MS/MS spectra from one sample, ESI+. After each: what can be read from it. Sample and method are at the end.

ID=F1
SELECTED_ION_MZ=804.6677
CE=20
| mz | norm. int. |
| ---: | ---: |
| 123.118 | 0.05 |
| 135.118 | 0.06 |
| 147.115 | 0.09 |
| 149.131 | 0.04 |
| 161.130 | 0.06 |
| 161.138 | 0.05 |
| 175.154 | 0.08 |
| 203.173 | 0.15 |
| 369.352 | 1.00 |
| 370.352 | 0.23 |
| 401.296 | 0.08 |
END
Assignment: Likely BBGL-I, CCCCCCCCCCCCCCCC(=O)OCC1OC(OC2CCC3(C)C(=CCC4C3CCC3(C)C(C(C)CCCC(C)C)CCC43)C2)C(O)C(O)C1O or a close isomer (C49H86O7, [M+NH4]+). Class: Steroids and steroid derivatives. A better scan would help confirm this. (p = 0.82). Observed at 5.9 min.
Assigned peaks: m/z 369.352 C27H45+ | m/z 135.118 C10H15+
Candidates for C49H86O7 [M+NH4]+, with the chance of each: 0.12 CCCCCCCCCCCCCCCC(=O)OC1(C2CCC3(C)C(=CCC4C3CCC3(C)C(C(C)CCCC(C)C)CCC43)C2)OC(CO)C(O)C(O)C1O | 0.07 BBGL-I, CCCCCCCCCCCCCCCC(=O)OCC1OC(OC2CCC3(C)C(=CCC4C3CCC3(C)C(C(C)CCCC(C)C)CCC43)C2)C(O)C(O)C1O | 0.03 CCCCCCCCCCCCCCCC(=O)OC1C(OC2CCC3(C)C(=CCC4C3CCC3(C)C(C(C)CCCC(C)C)CCC43)C2)OC(CO)C(O)C1O | 0.78 other

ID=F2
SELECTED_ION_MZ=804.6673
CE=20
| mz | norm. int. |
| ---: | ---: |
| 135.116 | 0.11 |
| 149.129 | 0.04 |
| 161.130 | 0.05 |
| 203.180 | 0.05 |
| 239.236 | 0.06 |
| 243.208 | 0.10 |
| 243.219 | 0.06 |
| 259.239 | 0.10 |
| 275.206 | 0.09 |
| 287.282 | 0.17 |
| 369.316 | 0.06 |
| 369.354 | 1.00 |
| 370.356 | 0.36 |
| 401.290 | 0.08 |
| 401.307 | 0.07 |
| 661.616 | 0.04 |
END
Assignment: Likely BBGL-I, CCCCCCCCCCCCCCCC(=O)OCC1OC(OC2CCC3(C)C(=CCC4C3CCC3(C)C(C(C)CCCC(C)C)CCC43)C2)C(O)C(O)C1O or a close isomer (C49H86O7, [M+NH4]+). Class: Steroids and steroid derivatives. (p = 0.82). Observed at 5.9 min.
Assigned peaks: m/z 401.307 C26H41O3+ | m/z 401.290 C22H41O6+ | m/z 369.354 C27H45+ | m/z 369.316 C26H41O+ | m/z 239.236 C16H31O+ | m/z 203.180 C15H23+ | m/z 135.116 C10H15+
Candidates for C49H86O7 [M+NH4]+, with the chance of each: 0.50 BBGL-I, CCCCCCCCCCCCCCCC(=O)OCC1OC(OC2CCC3(C)C(=CCC4C3CCC3(C)C(C(C)CCCC(C)C)CCC43)C2)C(O)C(O)C1O | 0.12 CCCCCCCCCCCCCCCC(=O)OC1C(OC2CCC3(C)C(=CCC4C3CCC3(C)C(C(C)CCCC(C)C)CCC43)C2)OC(CO)C(O)C1O | 0.08 CCCCCCCCCCCCCCCC(=O)OC1(C2CCC3(C)C(=CCC4C3CCC3(C)C(C(C)CCCC(C)C)CCC43)C2)OC(CO)C(O)C(O)C1O | 0.03 CCCCCCCCCCCCCCCC(=O)OC1C(O)C(CO)OC(OC2CCC3(C)C(=CCC4C3CCC3(C)C(C(C)CCCC(C)C)CCC43)C2)C1O (in silico) | 0.03 CCCCCCCCCCCCCCCC(=O)OC1C(OC2CCC3(C)C(=CCC4C3CCC3(C)C(C(C)CCC(C)CC)CCC43)C2)OC(CO)C(O)C1O (in silico) | 0.24 other

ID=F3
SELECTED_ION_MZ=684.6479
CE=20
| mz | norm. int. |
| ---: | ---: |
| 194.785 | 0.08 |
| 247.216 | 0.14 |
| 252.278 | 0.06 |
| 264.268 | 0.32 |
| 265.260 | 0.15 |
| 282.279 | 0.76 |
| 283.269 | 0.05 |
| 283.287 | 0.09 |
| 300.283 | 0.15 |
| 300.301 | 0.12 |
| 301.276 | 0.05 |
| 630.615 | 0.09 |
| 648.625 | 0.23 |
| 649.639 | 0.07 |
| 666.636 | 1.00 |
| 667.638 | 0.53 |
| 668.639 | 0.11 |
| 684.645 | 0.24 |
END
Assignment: Ion C42H86NO5+, likely [M+H]+ of C42H85NO5; structure open. (p = 0.93). Observed at 5.9 min.
Assigned peaks: m/z 684.645 precursor | m/z 666.636 C42H84NO4+ loss of H2O | m/z 648.625 C42H82NO3+ loss of 2 H2O | m/z 630.615 C42H80NO2+ loss of 3 H2O | m/z 300.283 C22H36+• | m/z 282.279 C18H36NO+ | m/z 264.268 C18H34N+

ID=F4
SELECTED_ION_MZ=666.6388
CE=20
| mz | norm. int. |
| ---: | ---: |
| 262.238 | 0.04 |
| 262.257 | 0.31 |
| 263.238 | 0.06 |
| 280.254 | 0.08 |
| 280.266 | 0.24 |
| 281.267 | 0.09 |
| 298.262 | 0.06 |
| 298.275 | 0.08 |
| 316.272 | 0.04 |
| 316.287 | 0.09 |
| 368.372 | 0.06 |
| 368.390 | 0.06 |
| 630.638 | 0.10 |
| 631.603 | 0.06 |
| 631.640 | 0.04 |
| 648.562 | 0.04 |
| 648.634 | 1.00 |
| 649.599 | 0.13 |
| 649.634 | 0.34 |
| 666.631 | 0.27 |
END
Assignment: Likely the lipid Cer 42:1;O3 (C42H83NO4, [M+H]+). A better scan would help confirm this. (p = 0.88). Observed at 5.9 min.
Assigned peaks: m/z 648.634 C42H82NO3+ loss of H2O | m/z 631.603 C42H79O3+ loss of H2O + NH3 | m/z 368.390 C24H50NO+ | m/z 298.275 C18H36NO2+ | m/z 263.238 C18H31O+ | m/z 262.238 C14H32NO3+

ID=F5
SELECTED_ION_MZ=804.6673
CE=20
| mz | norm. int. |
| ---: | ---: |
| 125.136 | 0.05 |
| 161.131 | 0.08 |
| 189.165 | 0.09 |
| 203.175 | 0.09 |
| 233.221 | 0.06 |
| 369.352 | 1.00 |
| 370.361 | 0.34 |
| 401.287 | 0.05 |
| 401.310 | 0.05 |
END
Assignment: Ion C49H90NO7+, likely [M+NH4]+ of C49H86O7; structure open. Class: Steroids and steroid derivatives. (p = 0.82). Observed at 5.9 min.
Assigned peaks: m/z 370.361 C27H46+• | m/z 369.352 C27H45+ | m/z 189.165 C14H21+
Candidates for C49H86O7 [M+NH4]+, with the chance of each: 0.30 BBGL-I, CCCCCCCCCCCCCCCC(=O)OCC1OC(OC2CCC3(C)C(=CCC4C3CCC3(C)C(C(C)CCCC(C)C)CCC43)C2)C(O)C(O)C1O | 0.06 CCCCCCCCCCCCCCCC(=O)OC1(C2CCC3(C)C(=CCC4C3CCC3(C)C(C(C)CCCC(C)C)CCC43)C2)OC(CO)C(O)C(O)C1O | 0.04 CCCCCCCCCCCCCCCC(=O)OC1C(OC2CCC3(C)C(=CCC4C3CCC3(C)C(C(C)CCCC(C)C)CCC43)C2)OC(CO)C(O)C1O | 0.03 CCCCCCCCCCCCCCCC(=O)OC1C(OC2CCC3(C)C(=CCC4C3CCC3(C)C(C(C)CCC(C)CC)CCC43)C2)OC(CO)C(O)C1O (in silico) | 0.57 other

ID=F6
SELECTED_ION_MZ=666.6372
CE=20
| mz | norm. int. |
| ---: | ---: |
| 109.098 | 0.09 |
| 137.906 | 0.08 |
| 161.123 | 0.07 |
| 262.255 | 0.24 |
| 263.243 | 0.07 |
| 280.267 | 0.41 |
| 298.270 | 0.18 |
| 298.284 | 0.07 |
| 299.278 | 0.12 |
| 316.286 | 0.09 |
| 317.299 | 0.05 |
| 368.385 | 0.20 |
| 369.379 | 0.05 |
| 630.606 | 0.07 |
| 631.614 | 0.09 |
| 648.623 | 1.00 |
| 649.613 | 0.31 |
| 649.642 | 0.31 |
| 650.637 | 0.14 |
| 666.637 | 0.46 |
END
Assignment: Ion formula probably C42H84NO4+. A better scan would help confirm this. Observed at 5.9 min.

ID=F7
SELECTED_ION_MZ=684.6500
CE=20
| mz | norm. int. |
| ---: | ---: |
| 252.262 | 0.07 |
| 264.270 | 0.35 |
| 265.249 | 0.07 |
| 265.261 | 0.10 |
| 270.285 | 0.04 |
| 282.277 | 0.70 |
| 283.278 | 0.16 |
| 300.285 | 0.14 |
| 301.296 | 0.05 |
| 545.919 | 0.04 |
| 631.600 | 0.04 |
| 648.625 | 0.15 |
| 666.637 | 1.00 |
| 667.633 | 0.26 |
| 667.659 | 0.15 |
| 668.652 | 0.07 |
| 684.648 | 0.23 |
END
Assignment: The ion is C42H86NO5+. A better scan would help confirm this. Observed at 5.9 min.

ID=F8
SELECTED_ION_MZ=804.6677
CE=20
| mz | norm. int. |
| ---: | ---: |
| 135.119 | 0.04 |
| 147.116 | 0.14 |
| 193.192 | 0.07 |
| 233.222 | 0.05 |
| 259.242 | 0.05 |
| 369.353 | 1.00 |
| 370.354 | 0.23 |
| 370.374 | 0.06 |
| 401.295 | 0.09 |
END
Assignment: Likely BBGL-I, CCCCCCCCCCCCCCCC(=O)OCC1OC(OC2CCC3(C)C(=CCC4C3CCC3(C)C(C(C)CCCC(C)C)CCC43)C2)C(O)C(O)C1O or a close isomer (C49H86O7, [M+NH4]+). Class: Steroids and steroid derivatives. (p = 0.84). Observed at 5.8 min.
Assigned peaks: m/z 369.353 C27H45+ | m/z 259.242 C19H31+ | m/z 147.116 C11H15+
Candidates for C49H86O7 [M+NH4]+, with the chance of each: 0.13 CCCCCCCCCCCCCCCC(=O)OC1(C2CCC3(C)C(=CCC4C3CCC3(C)C(C(C)CCCC(C)C)CCC43)C2)OC(CO)C(O)C(O)C1O | 0.08 BBGL-I, CCCCCCCCCCCCCCCC(=O)OCC1OC(OC2CCC3(C)C(=CCC4C3CCC3(C)C(C(C)CCCC(C)C)CCC43)C2)C(O)C(O)C1O | 0.04 CCCCCCCCCCCCCCCC(=O)OC1C(OC2CCC3(C)C(=CCC4C3CCC3(C)C(C(C)CCCC(C)C)CCC43)C2)OC(CO)C(O)C1O | 0.75 other

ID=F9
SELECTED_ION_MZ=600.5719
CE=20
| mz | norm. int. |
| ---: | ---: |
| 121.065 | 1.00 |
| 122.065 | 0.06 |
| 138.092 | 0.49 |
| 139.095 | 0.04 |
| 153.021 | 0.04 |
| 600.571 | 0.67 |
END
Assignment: [M+H]+ of C40H73NO2; a weak lead is N-[2-(4-hydroxyphenyl)ethyl]dotriacontanamide, CCCCCCCCCCCCCCCCCCCCCCCCCCCCCCCC(=O)NCCc1ccc(O)cc1 or something close to it. Class: Phenols. (p = 0.69). Observed at 5.9 min.
Assigned peaks: m/z 600.571 precursor | m/z 138.092 C8H12NO+ | m/z 121.065 C8H9O+
Candidates for C40H73NO2 [M+H]+, with the chance of each: 0.69 N-[2-(4-hydroxyphenyl)ethyl]dotriacontanamide, CCCCCCCCCCCCCCCCCCCCCCCCCCCCCCCC(=O)NCCc1ccc(O)cc1 | 0.31 other

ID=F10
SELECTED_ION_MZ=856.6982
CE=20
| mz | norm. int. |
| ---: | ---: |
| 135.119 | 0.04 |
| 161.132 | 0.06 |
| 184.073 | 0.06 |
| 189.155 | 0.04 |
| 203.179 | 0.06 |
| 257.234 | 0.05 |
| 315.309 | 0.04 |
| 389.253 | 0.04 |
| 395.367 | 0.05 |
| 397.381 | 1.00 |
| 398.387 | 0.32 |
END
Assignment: [M+NH4]+ of C53H90O7; a weak lead is CCCCCC=CCC=CCCCCCCCC(=O)OCC1OC(OC2CCC3(C)C(=CCC4C3CCC3(C)C(C(C)CCC(CC)C(C)C)CCC43)C2)C(O)C(O)C1O or something close to it. Class: Steroids and steroid derivatives. (p = 0.62). Observed at 5.9 min.
Assigned peaks: m/z 397.381 C29H49+ | m/z 395.367 C29H47+ | m/z 389.253 C20H37O7+ | m/z 203.179 C15H23+ | m/z 161.132 C12H17+
Candidates for C53H90O7 [M+NH4]+, with the chance of each: 0.62 CCCCCC=CCC=CCCCCCCCC(=O)OCC1OC(OC2CCC3(C)C(=CCC4C3CCC3(C)C(C(C)CCC(CC)C(C)C)CCC43)C2)C(O)C(O)C1O | 0.09 CCCCCC=CCC=CCCCCCCCC(=O)OC1C(O)C(CO)OC(OC2CCC3(C)C(=CCC4C3CCC3(C)C(C(C)CCC(CC)C(C)C)CCC43)C2)C1O | 0.29 other

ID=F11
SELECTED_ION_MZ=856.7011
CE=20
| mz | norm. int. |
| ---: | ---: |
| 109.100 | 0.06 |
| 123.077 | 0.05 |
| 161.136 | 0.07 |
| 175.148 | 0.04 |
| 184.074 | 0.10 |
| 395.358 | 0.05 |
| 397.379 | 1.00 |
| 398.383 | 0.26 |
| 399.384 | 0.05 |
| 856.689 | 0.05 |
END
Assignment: The ion is C53H94NO7+. A better scan would help confirm this. Observed at 5.9 min.

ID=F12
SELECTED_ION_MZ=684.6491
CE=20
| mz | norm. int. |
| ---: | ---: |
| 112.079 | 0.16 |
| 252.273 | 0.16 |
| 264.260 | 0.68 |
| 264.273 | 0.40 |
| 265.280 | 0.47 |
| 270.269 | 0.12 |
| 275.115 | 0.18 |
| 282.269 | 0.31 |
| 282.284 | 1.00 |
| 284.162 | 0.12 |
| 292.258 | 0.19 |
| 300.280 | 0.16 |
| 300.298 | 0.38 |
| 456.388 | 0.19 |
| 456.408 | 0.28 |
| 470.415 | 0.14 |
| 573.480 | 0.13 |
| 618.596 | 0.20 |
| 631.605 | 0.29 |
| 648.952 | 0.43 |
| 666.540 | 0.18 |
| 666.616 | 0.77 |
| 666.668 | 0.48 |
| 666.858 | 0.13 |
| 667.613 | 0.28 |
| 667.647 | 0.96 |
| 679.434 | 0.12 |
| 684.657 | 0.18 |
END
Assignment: Ion formula probably C42H86NO5+. Much of the strong signal is not assigned to this ion. Observed at 5.9 min.

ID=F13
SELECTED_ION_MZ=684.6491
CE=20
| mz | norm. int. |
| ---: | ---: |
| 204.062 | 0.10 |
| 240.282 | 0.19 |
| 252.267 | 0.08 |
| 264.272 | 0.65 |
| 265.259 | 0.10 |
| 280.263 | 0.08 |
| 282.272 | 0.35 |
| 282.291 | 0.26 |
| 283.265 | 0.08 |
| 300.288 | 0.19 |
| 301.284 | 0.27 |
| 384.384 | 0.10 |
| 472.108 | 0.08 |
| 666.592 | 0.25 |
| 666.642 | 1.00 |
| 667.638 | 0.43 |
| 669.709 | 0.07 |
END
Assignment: A weak lead: Cer 42:0;O4, C42H85NO5, [M+H]+. Much of the strong signal is not assigned to this ion. Observed at 5.9 min.

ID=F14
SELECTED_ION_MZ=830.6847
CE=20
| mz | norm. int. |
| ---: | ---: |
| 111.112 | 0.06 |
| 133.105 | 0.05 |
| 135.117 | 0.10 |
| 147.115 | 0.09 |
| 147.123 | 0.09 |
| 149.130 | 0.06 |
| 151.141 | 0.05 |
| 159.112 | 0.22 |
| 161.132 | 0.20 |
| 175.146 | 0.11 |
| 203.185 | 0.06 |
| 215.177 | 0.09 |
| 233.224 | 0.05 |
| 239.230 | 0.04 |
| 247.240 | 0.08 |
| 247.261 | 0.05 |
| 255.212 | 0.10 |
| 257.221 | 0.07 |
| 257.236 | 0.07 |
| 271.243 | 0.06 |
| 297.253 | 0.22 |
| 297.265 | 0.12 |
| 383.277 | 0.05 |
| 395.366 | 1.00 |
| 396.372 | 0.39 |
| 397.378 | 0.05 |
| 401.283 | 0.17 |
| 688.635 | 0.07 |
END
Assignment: [M+NH4]+ of C51H88O7; a weak lead is CCCCCCCCCCCCCCCCC(=O)OCC1OC(OC2CCC3(C)C(=CCC4C3CCC3(C)C(C(C)C=CC(C)C(C)C)CCC43)C2)C(O)C(O)C1O or something close to it. (p = 0.50). Observed at 5.9 min.
Assigned peaks: m/z 401.283 C29H37O+ | m/z 395.366 C29H47+ | m/z 383.277 C22H39O5+ | m/z 271.243 C20H31+ | m/z 255.212 C19H27+ | m/z 247.240 C18H31+ | m/z 161.132 C12H17+ | m/z 135.117 C10H15+
Candidates for C51H88O7 [M+NH4]+, with the chance of each: 0.30 16:0-Glc-Stigmasterol, CCCCCCCCCCCCCCCC(=O)OCC1OC(OC2CCC3(C)C(=CCC4C3CCC3(C)C(C(C)C=CC(CC)C(C)C)CCC43)C2)C(O)C(O)C1O | 0.13 cholesteryl 6-O-oleoyl-glucoside, CCCCCCCCC=CCCCCCCCC(=O)OCC1OC(OC2CCC3(C)C(=CCC4C3CCC3(C)C(C(C)CCCC(C)C)CCC43)C2)C(O)C(O)C1O | 0.10 Isofucosterol 3-O-[6-O-Hexadecanoyl-b-glucopyranoside], CC=C(CCC(C)C1CCC2C3CC=C4CC(OC5OC(COC(=O)CCCCCCCCCCCCCCC)C(O)C(O)C5O)CCC4(C)C3CCC12C)C(C)C | 0.04 CCCCCCCCCCCCCCCCC(=O)OCC1OC(OC2CCC3(C)C(=CCC4C3CCC3(C)C(C(C)C=CC(C)C(C)C)CCC43)C2)C(O)C(O)C1O | 0.04 C=C(C)C(CC)CCC(C)C1CCC2C3CC=C4CC(OC5OC(COC(=O)CCCCCCCCCCCCCCC)C(O)C(O)C5O)CCC4(C)C3CCC12C | 0.39 other

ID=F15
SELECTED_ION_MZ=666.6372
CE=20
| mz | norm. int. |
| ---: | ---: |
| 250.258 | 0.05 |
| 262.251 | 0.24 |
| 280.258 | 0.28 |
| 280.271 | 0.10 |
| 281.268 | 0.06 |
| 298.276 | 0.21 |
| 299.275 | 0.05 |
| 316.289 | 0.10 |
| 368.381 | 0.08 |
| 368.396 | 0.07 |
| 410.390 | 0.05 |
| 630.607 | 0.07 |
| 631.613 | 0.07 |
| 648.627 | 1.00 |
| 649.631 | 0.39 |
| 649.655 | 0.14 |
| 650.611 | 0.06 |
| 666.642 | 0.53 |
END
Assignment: The ion is C42H84NO4+. A better scan would help confirm this. Observed at 5.9 min.

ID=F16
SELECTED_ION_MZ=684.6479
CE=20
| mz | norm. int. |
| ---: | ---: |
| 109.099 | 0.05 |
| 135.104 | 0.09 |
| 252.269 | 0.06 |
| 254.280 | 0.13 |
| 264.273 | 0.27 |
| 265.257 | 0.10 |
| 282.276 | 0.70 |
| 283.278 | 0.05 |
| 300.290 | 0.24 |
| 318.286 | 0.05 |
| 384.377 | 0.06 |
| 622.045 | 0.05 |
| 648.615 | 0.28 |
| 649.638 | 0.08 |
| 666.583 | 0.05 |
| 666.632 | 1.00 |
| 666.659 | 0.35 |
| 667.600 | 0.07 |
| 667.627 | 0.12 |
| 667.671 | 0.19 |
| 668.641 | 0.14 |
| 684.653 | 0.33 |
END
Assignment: The ion is C42H86NO5+. Observed at 5.9 min.

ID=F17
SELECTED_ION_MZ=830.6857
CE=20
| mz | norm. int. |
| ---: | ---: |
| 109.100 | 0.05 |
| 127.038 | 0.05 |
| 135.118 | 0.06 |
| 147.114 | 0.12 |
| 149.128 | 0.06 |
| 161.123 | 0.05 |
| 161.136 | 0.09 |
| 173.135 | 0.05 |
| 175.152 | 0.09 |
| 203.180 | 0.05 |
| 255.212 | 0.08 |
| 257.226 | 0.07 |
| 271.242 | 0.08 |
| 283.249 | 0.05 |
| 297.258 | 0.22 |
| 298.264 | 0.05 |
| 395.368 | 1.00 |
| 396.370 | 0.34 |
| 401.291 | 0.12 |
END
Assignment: [M+NH4]+ of C51H88O7; a weak lead is 16:0-Glc-Stigmasterol, CCCCCCCCCCCCCCCC(=O)OCC1OC(OC2CCC3(C)C(=CCC4C3CCC3(C)C(C(C)C=CC(CC)C(C)C)CCC43)C2)C(O)C(O)C1O or something close to it. Class: Steroids and steroid derivatives. (p = 0.53). Observed at 5.9 min.
Assigned peaks: m/z 401.291 C22H41O6+ | m/z 395.368 C29H47+ | m/z 297.258 C22H33+ | m/z 271.242 C20H31+ | m/z 257.226 C19H29+ | m/z 255.212 C19H27+ | m/z 203.180 C15H23+ | m/z 135.118 C10H15+ | m/z 127.038 C6H7O3+ | m/z 109.100 C8H13+
Candidates for C51H88O7 [M+NH4]+, with the chance of each: 0.53 16:0-Glc-Stigmasterol, CCCCCCCCCCCCCCCC(=O)OCC1OC(OC2CCC3(C)C(=CCC4C3CCC3(C)C(C(C)C=CC(CC)C(C)C)CCC43)C2)C(O)C(O)C1O | 0.07 CCCCCCCCCCCCCCCCC(=O)OCC1OC(OC2CCC3(C)C(=CCC4C3CCC3(C)C(C(C)C=CC(C)C(C)C)CCC43)C2)C(O)C(O)C1O | 0.40 other

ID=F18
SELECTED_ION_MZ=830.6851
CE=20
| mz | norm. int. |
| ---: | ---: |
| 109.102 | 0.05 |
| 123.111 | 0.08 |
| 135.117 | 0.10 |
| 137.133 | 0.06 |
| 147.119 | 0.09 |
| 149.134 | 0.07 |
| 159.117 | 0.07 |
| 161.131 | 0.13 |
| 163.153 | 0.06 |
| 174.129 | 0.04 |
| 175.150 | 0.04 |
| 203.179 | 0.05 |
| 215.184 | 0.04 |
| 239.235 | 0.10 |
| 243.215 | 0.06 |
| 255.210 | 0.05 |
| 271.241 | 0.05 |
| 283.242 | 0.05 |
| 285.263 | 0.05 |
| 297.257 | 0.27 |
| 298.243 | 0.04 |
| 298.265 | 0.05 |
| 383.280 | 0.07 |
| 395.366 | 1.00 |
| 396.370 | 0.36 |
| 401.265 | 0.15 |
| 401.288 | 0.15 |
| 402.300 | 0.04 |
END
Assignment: [M+NH4]+ of C51H88O7; a weak lead is 16:0-Glc-Stigmasterol, CCCCCCCCCCCCCCCC(=O)OCC1OC(OC2CCC3(C)C(=CCC4C3CCC3(C)C(C(C)C=CC(CC)C(C)C)CCC43)C2)C(O)C(O)C1O or something close to it. Class: Steroids and steroid derivatives. (p = 0.52). Observed at 5.9 min.
Assigned peaks: m/z 402.300 C25H40NO3+ | m/z 401.288 C22H41O6+ | m/z 395.366 C29H47+ | m/z 383.280 C22H39O5+ | m/z 297.257 C22H33+ | m/z 283.242 C21H31+ | m/z 271.241 C20H31+ | m/z 255.210 C19H27+ | m/z 203.179 C15H23+ | m/z 174.129 C12H16N+ | m/z 161.131 C12H17+ | m/z 159.117 C12H15+ | m/z 137.133 C10H17+ | m/z 135.117 C10H15+ | m/z 109.102 C8H13+
Candidates for C51H88O7 [M+NH4]+, with the chance of each: 0.52 16:0-Glc-Stigmasterol, CCCCCCCCCCCCCCCC(=O)OCC1OC(OC2CCC3(C)C(=CCC4C3CCC3(C)C(C(C)C=CC(CC)C(C)C)CCC43)C2)C(O)C(O)C1O | 0.07 CCCCCCCCCCCCCCCCC(=O)OCC1OC(OC2CCC3(C)C(=CCC4C3CCC3(C)C(C(C)C=CC(C)C(C)C)CCC43)C2)C(O)C(O)C1O | 0.41 other

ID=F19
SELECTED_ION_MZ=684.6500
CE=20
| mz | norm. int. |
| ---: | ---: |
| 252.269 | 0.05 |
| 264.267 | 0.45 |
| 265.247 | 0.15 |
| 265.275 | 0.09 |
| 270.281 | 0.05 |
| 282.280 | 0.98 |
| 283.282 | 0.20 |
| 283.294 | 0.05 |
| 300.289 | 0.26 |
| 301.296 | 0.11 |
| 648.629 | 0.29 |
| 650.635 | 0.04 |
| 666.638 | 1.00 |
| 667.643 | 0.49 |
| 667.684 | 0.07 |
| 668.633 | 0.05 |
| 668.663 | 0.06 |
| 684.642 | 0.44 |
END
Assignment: A weak lead: Cer 42:0;O4, C42H85NO5, [M+H]+. (p = 0.52). Observed at 5.9 min.
Assigned peaks: m/z 684.642 precursor | m/z 666.638 C42H84NO4+ loss of H2O | m/z 648.629 C42H82NO3+ loss of 2 H2O | m/z 300.289 C18H38NO2+ | m/z 282.280 C18H36NO+ | m/z 270.281 C17H36NO+ | m/z 264.267 C18H34N+ | m/z 252.269 C17H34N+

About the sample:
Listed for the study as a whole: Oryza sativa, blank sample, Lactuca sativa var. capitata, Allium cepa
Acquired on: Waters Xevo G2 Q-Tof
Sample: growth med: soil (promix and vermiculite); organism: Allium cepa; tissue: leaf, stem; cultivar: Focus
Study: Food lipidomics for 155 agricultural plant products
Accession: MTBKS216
